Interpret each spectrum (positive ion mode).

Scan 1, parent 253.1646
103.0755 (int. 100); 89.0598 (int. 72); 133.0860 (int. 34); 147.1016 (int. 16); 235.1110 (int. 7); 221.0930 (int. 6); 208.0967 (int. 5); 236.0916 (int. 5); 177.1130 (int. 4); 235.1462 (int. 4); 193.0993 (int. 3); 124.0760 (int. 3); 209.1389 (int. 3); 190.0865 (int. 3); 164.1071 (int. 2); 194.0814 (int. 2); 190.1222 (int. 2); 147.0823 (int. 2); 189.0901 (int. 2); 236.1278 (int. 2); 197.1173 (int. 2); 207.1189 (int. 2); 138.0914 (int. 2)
[M+H]+ of C11H24O6; a weak lead is 2,5,8,11,14-Pentaoxahexadecan-16-ol, COCCOCCOCCOCCOCCO or something close to it. Likely class: Organooxygen compounds. Eluted at 3.1 min.
Fragment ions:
  177.1130 C8H17O4+ loss of C3H8O2
  147.1016 C7H15O3+ loss of C4H10O3
  133.0860 C6H13O3+ loss of C5H12O3
  103.0755 C5H11O2+ loss of C6H14O4
  89.0598 C4H9O2+ loss of C7H16O4
Ranked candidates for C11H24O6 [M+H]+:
  2,5,8,11,14-Pentaoxahexadecan-16-ol, COCCOCCOCCOCCOCCO 22%
  none of these 78%

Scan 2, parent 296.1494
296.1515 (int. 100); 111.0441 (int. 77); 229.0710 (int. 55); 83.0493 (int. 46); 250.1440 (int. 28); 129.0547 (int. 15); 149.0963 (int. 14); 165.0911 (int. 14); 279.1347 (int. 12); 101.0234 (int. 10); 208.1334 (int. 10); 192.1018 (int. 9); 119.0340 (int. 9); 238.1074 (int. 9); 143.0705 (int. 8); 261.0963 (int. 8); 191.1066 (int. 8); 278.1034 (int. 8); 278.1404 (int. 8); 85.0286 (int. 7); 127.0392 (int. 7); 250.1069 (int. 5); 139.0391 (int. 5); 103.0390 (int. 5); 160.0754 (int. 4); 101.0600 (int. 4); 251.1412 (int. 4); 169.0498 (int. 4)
Precursor loses CH2O2 to 250.1440. By mass alone: 169.0498 C8H9O4+, 160.0754 C10H10NO+, 149.0963 C10H13O+, 143.0705 C7H11O3+, 139.0391 C7H7O3+, 129.0547 C6H9O3+, 127.0392 C6H7O3+, 119.0340 C4H7O4+, 111.0441 C6H7O2+, 103.0390 C4H7O3+, 101.0600 C5H9O2+, 101.0234 C4H5O3+, 85.0286 C4H5O2+, 83.0493 C5H7O+. Eluted at 3.1 min.

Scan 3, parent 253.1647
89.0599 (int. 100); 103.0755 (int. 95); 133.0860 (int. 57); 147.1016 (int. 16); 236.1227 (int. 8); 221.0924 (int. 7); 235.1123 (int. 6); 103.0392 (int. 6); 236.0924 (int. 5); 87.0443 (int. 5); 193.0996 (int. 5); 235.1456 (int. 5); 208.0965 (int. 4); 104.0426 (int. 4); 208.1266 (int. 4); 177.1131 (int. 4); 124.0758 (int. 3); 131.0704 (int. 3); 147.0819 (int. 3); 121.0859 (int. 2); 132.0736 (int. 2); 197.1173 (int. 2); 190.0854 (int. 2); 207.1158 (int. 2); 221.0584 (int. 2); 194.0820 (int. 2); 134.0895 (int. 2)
[M+H]+ of C11H24O6; a weak lead is 2,5,8,11,14-Pentaoxahexadecan-16-ol, COCCOCCOCCOCCOCCO or something close to it. Likely class: Organooxygen compounds. Eluted at 3.0 min.
Fragment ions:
  147.1016 C7H15O3+ loss of C4H10O3
  133.0860 C6H13O3+ loss of C5H12O3
  103.0755 C5H11O2+ loss of C6H14O4
  103.0392 C4H7O3+ loss of C7H18O3
  89.0599 C4H9O2+ loss of C7H16O4
  87.0443 C4H7O2+ loss of C7H18O4
Ranked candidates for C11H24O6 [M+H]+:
  2,5,8,11,14-Pentaoxahexadecan-16-ol, COCCOCCOCCOCCOCCO 21%
  none of these 79%

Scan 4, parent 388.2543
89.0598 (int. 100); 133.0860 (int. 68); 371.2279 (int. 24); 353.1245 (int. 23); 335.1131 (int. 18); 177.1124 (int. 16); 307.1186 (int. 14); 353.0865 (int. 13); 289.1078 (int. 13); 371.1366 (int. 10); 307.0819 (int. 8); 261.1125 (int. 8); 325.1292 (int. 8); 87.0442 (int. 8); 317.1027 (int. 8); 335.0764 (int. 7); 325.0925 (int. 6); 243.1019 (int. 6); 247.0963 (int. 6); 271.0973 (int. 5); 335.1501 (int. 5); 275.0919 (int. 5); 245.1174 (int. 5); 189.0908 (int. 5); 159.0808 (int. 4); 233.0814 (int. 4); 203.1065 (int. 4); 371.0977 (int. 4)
Tentatively Octaethylene glycol, OCCOCCOCCOCCOCCOCCOCCOCCO (C16H34O9, [M+NH4]+). Likely class: Organooxygen compounds. Eluted at 3.1 min.
Fragment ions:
  371.2279 C16H35O9+ loss of NH3
  203.1065 C13H15O2+ loss of C3H23NO7
  189.0908 C12H13O2+ loss of C4H25NO7
  177.1124 C8H17O4+
  159.0808 C11H11O+
  133.0860 C6H13O3+
  89.0598 C4H9O2+
  87.0442 C4H7O2+
Ranked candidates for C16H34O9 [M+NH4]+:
  Octaethylene glycol, OCCOCCOCCOCCOCCOCCOCCOCCO 60%
  none of these 40%

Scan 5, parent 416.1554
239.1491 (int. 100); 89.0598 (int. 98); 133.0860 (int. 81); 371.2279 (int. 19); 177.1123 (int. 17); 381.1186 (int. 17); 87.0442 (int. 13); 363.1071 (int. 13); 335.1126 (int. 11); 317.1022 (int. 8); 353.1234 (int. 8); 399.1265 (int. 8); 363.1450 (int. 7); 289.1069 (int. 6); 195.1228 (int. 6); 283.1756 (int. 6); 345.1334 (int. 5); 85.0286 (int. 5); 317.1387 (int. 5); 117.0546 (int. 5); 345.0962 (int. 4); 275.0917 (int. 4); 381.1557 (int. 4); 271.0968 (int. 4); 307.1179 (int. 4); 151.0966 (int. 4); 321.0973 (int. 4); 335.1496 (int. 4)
Ion C18H26NO10+, likely [M+NH4]+ of C18H22O10; structure open. Eluted at 3.3 min.
Fragment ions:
  381.1186 C18H21O9+ loss of H2O + NH3
  363.1071 C18H19O8+ loss of 2 H2O + NH3
  353.1234 C17H21O8+ loss of CH5NO2
  345.0962 C18H17O7+ loss of H9NO3
  335.1126 C17H19O7+ loss of CH7NO3
  317.1022 C17H17O6+ loss of CH9NO4
  289.1069 C16H17O5+ loss of C2H9NO5
  275.0917 C15H15O5+ loss of C3H11NO5
  271.0968 C16H15O4+ loss of C2H11NO6
  195.1228 C8H19O5+
  177.1123 C8H17O4+
  133.0860 C6H13O3+
  117.0546 C5H9O3+
  89.0598 C4H9O2+
  87.0442 C4H7O2+
  85.0286 C4H5O2+

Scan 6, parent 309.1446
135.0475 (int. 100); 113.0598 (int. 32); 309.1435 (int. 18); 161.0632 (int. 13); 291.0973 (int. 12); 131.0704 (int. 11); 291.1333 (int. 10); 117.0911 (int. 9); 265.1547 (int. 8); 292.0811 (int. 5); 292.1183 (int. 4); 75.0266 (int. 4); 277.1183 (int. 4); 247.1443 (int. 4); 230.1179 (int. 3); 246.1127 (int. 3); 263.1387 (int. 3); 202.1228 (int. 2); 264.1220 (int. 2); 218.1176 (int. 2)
Tentative composition C15H21N2O5+. This scan alone may not settle the call. Eluted at 3.0 min.

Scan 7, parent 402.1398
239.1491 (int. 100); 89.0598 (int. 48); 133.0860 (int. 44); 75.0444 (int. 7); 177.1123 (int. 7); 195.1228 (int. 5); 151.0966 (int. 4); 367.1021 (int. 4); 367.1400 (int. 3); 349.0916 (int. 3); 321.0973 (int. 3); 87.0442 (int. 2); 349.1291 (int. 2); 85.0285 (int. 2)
The ion is C17H24NO10+. This scan alone may not settle the call. Some main peaks are unassigned, so the spectrum may be mixed. Eluted at 2.9 min.

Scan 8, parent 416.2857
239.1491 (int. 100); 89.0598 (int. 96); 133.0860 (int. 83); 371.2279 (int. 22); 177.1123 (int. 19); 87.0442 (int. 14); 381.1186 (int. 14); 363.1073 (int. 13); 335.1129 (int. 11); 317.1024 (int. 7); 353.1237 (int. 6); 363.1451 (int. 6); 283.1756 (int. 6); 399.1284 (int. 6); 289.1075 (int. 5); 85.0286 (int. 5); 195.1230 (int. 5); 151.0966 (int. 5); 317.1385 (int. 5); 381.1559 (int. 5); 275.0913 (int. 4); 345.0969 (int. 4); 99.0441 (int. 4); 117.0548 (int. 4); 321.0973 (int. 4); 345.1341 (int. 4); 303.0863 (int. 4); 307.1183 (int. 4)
Ion C18H42NO9+, likely [M+NH4]+ of C18H38O9; structure open. Likely class: Organooxygen compounds. Eluted at 3.3 min.
Fragment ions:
  371.2279 C16H35O9+ loss of C2H7N
  283.1756 C12H27O7+ loss of C6H15NO2
  239.1491 C10H23O6+ loss of C8H19NO3
  195.1230 C8H19O5+
  177.1123 C8H17O4+
  151.0966 C6H15O4+
  133.0860 C6H13O3+
  99.0441 C5H7O2+
  89.0598 C4H9O2+
  87.0442 C4H7O2+
  85.0286 C4H5O2+

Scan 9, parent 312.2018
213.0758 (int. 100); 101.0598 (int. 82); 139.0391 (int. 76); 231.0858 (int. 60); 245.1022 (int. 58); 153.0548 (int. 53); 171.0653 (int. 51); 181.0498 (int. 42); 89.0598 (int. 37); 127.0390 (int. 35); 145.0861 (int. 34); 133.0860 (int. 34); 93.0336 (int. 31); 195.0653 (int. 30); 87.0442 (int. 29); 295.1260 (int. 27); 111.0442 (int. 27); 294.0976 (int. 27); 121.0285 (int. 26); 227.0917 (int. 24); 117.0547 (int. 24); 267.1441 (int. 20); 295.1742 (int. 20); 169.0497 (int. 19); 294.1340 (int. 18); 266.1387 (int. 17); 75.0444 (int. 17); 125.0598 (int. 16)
Ion C13H30NO7+, likely [M+NH4]+ of C13H26O7; structure open. This scan alone may not settle the call. Eluted at 3.1 min.
Fragment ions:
  267.1441 C11H23O7+ loss of C2H7N
  171.0653 C8H11O4+ loss of C5H19NO3
  169.0497 C8H9O4+ loss of C5H21NO3
  153.0548 C8H9O3+ loss of C5H21NO4
  145.0861 C7H13O3+ loss of C6H17NO4
  139.0391 C7H7O3+ loss of C6H23NO4
  133.0860 C6H13O3+ loss of C7H17NO4
  127.0390 C6H7O3+ loss of C7H23NO4
  125.0598 C7H9O2+ loss of C6H21NO5
  121.0285 C7H5O2+ loss of C6H25NO5
  117.0547 C5H9O3+ loss of C8H21NO4
  111.0442 C6H7O2+
  101.0598 C5H9O2+
  93.0336 C6H5O+
  89.0598 C4H9O2+
  87.0442 C4H7O2+
  75.0444 C3H7O2+
Ranked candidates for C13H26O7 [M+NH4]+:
  CC(=O)COCCOCCOCCOCCOCCO 21%
  none of these 79%

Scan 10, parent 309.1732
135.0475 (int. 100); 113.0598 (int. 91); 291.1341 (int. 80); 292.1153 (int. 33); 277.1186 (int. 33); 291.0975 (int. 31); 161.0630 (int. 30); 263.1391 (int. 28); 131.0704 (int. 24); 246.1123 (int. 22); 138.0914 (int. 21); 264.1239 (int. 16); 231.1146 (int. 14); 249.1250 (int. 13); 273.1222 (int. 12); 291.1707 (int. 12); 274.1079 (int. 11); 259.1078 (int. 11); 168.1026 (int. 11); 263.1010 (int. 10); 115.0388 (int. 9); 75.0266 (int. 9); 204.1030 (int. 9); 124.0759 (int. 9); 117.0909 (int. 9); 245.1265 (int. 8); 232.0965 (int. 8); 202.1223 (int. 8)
By mass alone: 138.0914 C8H12NO+, 131.0704 C6H11O3+, 124.0759 C7H10NO+, 117.0909 C6H13O2+. Eluted at 3.1 min.

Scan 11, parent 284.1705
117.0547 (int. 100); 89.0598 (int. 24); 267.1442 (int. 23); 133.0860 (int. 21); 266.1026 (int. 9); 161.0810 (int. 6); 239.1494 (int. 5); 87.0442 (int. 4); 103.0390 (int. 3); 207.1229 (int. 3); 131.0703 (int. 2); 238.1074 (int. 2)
Tentatively COC(=O)COCCOCCOCCOCCO (C11H22O7, [M+NH4]+). Likely class: Carboxylic acids and derivatives. Eluted at 3.1 min.
Fragment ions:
  267.1442 C11H23O7+ loss of NH3
  239.1494 C10H23O6+ loss of CH3NO
  133.0860 C6H13O3+ loss of C5H13NO4
  117.0547 C5H9O3+ loss of C6H17NO4
  89.0598 C4H9O2+ loss of C7H17NO5
  87.0442 C4H7O2+ loss of C7H19NO5
Ranked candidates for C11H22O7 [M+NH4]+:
  COC(=O)COCCOCCOCCOCCO 69%
  none of these 31%

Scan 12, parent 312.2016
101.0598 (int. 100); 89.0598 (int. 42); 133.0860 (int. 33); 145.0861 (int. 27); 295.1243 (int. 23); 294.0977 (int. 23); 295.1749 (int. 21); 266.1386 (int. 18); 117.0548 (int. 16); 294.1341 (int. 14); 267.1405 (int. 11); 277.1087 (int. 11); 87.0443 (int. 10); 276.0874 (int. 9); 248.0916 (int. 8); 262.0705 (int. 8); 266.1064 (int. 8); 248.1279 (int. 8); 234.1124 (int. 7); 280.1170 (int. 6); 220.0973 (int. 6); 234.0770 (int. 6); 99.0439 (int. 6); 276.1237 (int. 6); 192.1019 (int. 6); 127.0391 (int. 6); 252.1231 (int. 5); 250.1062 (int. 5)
Ion C13H30NO7+, likely [M+NH4]+ of C13H26O7; structure open. This scan alone may not settle the call. Eluted at 3.2 min.
Fragment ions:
  295.1749 C13H27O7+ loss of NH3
  145.0861 C7H13O3+ loss of C6H17NO4
  133.0860 C6H13O3+ loss of C7H17NO4
  127.0391 C6H7O3+ loss of C7H23NO4
  117.0548 C5H9O3+ loss of C8H21NO4
  101.0598 C5H9O2+
  99.0439 C5H7O2+
  89.0598 C4H9O2+
  87.0443 C4H7O2+
Ranked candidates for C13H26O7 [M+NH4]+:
  CCOCCOCCOCCOCCOCC(=O)OC 10%
  none of these 90%

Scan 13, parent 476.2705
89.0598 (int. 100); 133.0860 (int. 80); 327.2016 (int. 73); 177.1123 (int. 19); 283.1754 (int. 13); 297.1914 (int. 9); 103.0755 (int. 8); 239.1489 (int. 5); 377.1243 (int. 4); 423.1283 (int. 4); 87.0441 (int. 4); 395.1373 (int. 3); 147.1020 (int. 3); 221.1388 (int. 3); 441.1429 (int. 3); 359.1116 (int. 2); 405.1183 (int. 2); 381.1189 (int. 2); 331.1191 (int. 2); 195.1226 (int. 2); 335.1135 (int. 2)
Ion C19H42NO12+, likely [M+NH4]+ of C19H38O12; structure open. Eluted at 3.3 min.
Fragment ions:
  327.2016 C14H31O8+ loss of C5H11NO4
  297.1914 C13H29O7+ loss of C6H13NO5
  283.1754 C12H27O7+ loss of C7H15NO5
  239.1489 C10H23O6+
  177.1123 C8H17O4+
  133.0860 C6H13O3+
  103.0755 C5H11O2+
  89.0598 C4H9O2+
  87.0441 C4H7O2+
Ranked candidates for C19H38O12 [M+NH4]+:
  OCCOCCOCCOCCOCCOCCOCCOC1OCC(O)C(O)C1O (in silico) 14%
  OCCOCCOCCOCCOCCOCCOCCOC1OC(CO)C(O)C1O (in silico) 3%
  none of these 83%

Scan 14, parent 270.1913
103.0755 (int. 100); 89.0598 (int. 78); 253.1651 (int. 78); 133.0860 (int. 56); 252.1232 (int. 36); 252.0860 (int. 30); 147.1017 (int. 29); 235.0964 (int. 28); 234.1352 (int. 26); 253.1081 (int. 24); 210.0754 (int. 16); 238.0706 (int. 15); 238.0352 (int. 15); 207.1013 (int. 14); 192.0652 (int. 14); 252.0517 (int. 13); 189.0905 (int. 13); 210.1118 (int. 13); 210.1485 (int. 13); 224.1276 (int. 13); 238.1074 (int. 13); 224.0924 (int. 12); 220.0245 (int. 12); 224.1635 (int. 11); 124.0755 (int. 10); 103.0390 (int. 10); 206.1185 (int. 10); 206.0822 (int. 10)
Tentatively 2,5,8,11,14-Pentaoxahexadecan-16-ol, COCCOCCOCCOCCOCCO (C11H24O6, [M+NH4]+). Eluted at 3.3 min.
Fragment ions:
  253.1651 C11H25O6+ loss of NH3
  147.1017 C7H15O3+ loss of C4H13NO3
  133.0860 C6H13O3+ loss of C5H15NO3
  103.0755 C5H11O2+ loss of C6H17NO4
  103.0390 C4H7O3+ loss of C7H21NO3
  89.0598 C4H9O2+ loss of C7H19NO4
Ranked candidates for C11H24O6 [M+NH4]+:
  2,5,8,11,14-Pentaoxahexadecan-16-ol, COCCOCCOCCOCCOCCO 64%
  none of these 36%

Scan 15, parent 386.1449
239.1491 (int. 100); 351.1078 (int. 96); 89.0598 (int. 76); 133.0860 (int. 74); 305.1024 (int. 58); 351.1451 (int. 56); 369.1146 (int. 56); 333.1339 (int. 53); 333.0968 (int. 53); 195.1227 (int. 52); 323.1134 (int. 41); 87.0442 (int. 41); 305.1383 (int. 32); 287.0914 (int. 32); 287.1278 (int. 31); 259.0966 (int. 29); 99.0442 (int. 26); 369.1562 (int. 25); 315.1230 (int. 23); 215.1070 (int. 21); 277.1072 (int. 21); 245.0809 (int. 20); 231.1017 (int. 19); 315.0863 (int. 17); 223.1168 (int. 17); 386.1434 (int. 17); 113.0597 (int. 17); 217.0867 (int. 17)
Ion C17H24NO9+, likely [M+NH4]+ of C17H20O9; structure open. Eluted at 3.3 min.
Fragment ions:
  386.1434 precursor
  351.1078 C17H19O8+ loss of H2O + NH3
  333.0968 C17H17O7+ loss of 2 H2O + NH3
  323.1134 C16H19O7+ loss of CH5NO2
  315.0863 C17H15O6+ loss of H9NO3
  305.1024 C16H17O6+ loss of CH7NO3
  287.0914 C16H15O5+ loss of CH9NO4
  277.1072 C15H17O5+ loss of C2H7NO4
  259.0966 C15H15O4+ loss of C2H9NO5
  245.0809 C14H13O4+ loss of C3H11NO5
  231.1017 C14H15O3+ loss of C3H9NO6
  217.0867 C13H13O3+ loss of C4H11NO6
  215.1070 C14H15O2+ loss of C3H9NO7
  195.1227 C8H19O5+ loss of C9H5NO4
  133.0860 C6H13O3+
  113.0597 C6H9O2+
  99.0442 C5H7O2+
  89.0598 C4H9O2+
  87.0442 C4H7O2+

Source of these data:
Source given for the study: Ocean Environmental Samples
MS platform: Q Exactive
Method: Q Exactive LC-MS
Project: 220420 PlumesBlooms EnvMetabOrbi
Tags: Ocean
